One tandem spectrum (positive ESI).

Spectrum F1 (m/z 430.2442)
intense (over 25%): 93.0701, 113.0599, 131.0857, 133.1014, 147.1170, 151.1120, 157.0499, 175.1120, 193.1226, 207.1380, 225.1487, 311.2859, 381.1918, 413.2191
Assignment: Ion formula probably C21H36NO8+. It comes off at 608 s.

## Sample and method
Source given for the study: Ocean Environmental Samples
MS platform: Q Exactive
Setting: ocean, CCE P2107 cruise
Method: Q Exactive
Project: 220420 CCEP2107JA EnvMetabOrbi
